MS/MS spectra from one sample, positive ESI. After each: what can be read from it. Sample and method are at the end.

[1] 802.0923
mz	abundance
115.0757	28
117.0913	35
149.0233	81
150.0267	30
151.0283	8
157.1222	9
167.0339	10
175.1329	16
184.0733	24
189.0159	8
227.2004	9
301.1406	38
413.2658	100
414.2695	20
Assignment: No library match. Formula: undetermined. Small ions: 117.0913 C6H13O2+, 115.0757 C6H11O2+. Retention 62.9 min.

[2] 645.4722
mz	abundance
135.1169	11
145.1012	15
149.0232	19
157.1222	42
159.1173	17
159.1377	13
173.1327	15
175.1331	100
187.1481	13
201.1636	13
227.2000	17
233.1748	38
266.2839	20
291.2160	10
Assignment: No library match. Formula: undetermined. Small ions: 159.1173 C12H15+. Retention 62.9 min.

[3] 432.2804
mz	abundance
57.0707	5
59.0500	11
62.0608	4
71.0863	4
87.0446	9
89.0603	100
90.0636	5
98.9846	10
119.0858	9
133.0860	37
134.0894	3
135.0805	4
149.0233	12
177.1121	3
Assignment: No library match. Formula: undetermined. Small ions: 119.0858 C9H11+, 89.0603 C4H9O2+, 87.0446 C4H7O2+, 59.0500 C3H7O+. Retention 63.0 min.

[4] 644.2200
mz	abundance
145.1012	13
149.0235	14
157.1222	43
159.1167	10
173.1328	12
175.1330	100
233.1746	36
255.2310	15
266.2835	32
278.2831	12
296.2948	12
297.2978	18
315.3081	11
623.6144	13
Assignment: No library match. Formula: undetermined. Small ions: 173.1328 C13H17+. Retention 63.0 min.

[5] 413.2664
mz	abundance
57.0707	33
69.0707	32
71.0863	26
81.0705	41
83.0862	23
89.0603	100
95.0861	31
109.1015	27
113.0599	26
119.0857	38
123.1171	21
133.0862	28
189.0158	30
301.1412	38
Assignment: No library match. Formula: undetermined. Small ions: 119.0857 C9H11+, 89.0603 C4H9O2+, 81.0705 C6H9+, 69.0707 C5H9+, 57.0707 C4H9+. Retention 63.1 min.

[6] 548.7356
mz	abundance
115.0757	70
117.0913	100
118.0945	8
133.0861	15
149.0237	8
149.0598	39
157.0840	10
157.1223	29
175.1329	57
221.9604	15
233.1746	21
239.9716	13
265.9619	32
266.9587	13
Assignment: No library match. Formula: undetermined. Small ions: 117.0913 C6H13O2+, 115.0757 C6H11O2+. Retention 63.1 min.

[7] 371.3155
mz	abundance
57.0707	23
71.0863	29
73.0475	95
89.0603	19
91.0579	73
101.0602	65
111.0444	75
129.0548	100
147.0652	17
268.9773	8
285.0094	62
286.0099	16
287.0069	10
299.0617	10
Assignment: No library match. Formula: undetermined. Small ions: 111.0444 C6H7O2+, 101.0602 C5H9O2+, 89.0603 C4H9O2+, 71.0863 C5H11+, 57.0707 C4H9+. Retention 63.1 min.

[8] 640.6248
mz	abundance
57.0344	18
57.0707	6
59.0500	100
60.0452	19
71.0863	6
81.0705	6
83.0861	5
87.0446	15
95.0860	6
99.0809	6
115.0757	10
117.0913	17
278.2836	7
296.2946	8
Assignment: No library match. Formula: undetermined. Small ions: 117.0913 C6H13O2+, 87.0446 C4H7O2+, 60.0452 C2H6NO+, 59.0500 C3H7O+, 57.0344 C3H5O+. Retention 63.1 min.

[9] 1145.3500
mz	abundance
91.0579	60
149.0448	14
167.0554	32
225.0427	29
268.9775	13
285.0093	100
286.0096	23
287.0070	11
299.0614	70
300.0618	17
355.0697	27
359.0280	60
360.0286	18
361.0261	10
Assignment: Likely siloxane background ion. Confidence 0.95. Retention 63.1 min.

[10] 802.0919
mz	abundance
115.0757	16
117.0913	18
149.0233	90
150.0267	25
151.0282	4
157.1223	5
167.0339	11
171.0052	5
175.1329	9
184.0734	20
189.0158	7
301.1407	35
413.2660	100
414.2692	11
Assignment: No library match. Formula: undetermined. Small ions: 117.0913 C6H13O2+, 115.0757 C6H11O2+. Retention 63.1 min.

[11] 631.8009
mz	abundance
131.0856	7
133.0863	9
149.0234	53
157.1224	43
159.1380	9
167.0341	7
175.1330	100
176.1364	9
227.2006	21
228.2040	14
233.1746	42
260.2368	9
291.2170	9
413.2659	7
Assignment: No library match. Formula: undetermined. Retention 63.2 min.

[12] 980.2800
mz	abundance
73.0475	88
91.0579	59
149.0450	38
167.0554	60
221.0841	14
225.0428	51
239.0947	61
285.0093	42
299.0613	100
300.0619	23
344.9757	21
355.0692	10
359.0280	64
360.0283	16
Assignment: Likely siloxane background ion. Confidence 0.95. Retention 63.2 min.

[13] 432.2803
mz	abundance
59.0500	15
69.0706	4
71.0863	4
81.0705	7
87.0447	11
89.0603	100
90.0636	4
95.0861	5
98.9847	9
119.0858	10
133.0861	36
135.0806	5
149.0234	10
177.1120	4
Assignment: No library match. Formula: undetermined. Small ions: 119.0858 C9H11+, 89.0603 C4H9O2+, 87.0447 C4H7O2+, 81.0705 C6H9+, 59.0500 C3H7O+. Retention 63.2 min.

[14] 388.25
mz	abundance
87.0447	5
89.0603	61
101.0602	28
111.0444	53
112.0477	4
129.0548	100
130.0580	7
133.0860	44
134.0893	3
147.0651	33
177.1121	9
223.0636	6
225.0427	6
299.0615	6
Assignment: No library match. Formula: undetermined. Small ions: 111.0444 C6H7O2+, 101.0602 C5H9O2+, 89.0603 C4H9O2+. Retention 63.2 min.

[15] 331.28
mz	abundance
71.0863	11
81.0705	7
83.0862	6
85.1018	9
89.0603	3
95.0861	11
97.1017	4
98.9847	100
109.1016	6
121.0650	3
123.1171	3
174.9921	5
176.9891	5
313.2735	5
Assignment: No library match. Formula: undetermined. Small ions: 109.1016 C8H13+, 95.0861 C7H11+, 85.1018 C6H13+, 81.0705 C6H9+, 71.0863 C5H11+. Retention 63.2 min.

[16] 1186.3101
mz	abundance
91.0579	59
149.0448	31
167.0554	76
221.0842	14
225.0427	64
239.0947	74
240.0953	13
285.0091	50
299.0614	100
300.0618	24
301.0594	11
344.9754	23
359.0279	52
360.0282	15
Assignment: Likely siloxane background ion. Confidence 0.95. Retention 63.2 min.

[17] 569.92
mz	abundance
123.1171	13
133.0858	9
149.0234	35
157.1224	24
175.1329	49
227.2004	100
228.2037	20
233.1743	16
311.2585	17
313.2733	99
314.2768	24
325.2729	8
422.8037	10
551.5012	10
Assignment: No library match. Formula: undetermined. Small ions: 123.1171 C9H15+. Retention 63.3 min.

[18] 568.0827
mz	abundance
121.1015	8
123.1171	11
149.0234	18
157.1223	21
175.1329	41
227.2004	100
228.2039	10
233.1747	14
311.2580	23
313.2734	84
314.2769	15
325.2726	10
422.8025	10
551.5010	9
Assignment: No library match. Formula: undetermined. Small ions: 123.1171 C9H15+, 121.1015 C9H13+. Retention 63.3 min.

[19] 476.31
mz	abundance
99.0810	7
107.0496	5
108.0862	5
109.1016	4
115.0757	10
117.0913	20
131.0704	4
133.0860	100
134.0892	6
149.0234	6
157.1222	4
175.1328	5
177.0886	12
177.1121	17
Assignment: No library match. Formula: undetermined. Small ions: 117.0913 C6H13O2+, 115.0757 C6H11O2+, 99.0810 C6H11O+. Retention 63.3 min.

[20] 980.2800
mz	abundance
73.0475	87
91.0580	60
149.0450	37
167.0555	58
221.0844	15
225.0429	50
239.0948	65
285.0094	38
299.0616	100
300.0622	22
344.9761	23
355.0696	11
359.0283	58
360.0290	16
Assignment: Likely siloxane background ion. Confidence 0.95. Retention 63.3 min.

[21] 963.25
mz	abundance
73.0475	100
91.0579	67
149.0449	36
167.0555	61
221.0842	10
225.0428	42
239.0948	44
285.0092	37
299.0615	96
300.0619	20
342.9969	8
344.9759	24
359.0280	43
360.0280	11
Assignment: Likely siloxane background ion. Confidence 0.95. Retention 63.3 min.

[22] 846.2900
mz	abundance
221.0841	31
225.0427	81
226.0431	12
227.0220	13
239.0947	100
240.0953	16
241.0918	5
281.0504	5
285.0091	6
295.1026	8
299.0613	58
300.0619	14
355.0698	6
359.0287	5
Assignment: Likely siloxane background ion. Confidence 0.95. Retention 63.4 min.

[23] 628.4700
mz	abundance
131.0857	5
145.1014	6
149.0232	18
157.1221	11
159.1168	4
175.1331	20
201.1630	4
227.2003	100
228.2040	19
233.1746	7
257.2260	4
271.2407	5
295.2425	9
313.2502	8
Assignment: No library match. Formula: undetermined. Small ions: 145.1014 C11H13+, 131.0857 C10H11+. Retention 63.4 min.

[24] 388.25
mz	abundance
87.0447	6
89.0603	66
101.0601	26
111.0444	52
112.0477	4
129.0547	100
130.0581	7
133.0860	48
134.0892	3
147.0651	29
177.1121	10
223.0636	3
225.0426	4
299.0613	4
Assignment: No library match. Formula: undetermined. Small ions: 111.0444 C6H7O2+, 101.0601 C5H9O2+, 89.0603 C4H9O2+, 87.0447 C4H7O2+. Retention 63.4 min.

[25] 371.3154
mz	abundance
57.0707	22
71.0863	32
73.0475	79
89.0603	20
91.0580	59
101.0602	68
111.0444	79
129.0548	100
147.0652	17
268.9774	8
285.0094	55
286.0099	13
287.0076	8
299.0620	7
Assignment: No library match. Formula: undetermined. Small ions: 111.0444 C6H7O2+, 101.0602 C5H9O2+, 89.0603 C4H9O2+, 71.0863 C5H11+, 57.0707 C4H9+. Retention 63.4 min.

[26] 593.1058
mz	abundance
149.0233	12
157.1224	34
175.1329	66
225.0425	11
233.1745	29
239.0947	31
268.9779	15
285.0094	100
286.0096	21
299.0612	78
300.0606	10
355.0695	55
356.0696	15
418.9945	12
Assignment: Likely siloxane background ion. Confidence 0.95. Retention 63.5 min.

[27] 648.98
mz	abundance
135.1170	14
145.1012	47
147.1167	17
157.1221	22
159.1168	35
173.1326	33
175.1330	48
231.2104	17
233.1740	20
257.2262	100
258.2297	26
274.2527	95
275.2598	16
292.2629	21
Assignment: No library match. Formula: undetermined. Small ions: 135.1170 C10H15+. Retention 63.5 min.

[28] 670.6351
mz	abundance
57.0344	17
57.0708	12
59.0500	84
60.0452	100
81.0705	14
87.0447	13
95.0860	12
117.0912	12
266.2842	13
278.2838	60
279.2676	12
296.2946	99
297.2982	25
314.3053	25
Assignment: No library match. Formula: undetermined. Small ions: 87.0447 C4H7O2+, 81.0705 C6H9+, 60.0452 C2H6NO+, 59.0500 C3H7O+, 57.0344 C3H5O+. Retention 63.5 min.

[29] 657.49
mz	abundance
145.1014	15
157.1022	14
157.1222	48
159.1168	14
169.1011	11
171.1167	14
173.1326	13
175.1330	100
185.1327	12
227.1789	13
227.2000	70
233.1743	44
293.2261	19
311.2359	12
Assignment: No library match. Formula: undetermined. Small ions: 157.1022 C12H13+, 145.1014 C11H13+. Retention 63.5 min.

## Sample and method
Species: Theonella swinhoei
Mass spectrometer: Q Exactive
Preparation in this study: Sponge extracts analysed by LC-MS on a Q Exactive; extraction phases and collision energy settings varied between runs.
Study: Theonella swinhoei (white chemotype)
MassIVE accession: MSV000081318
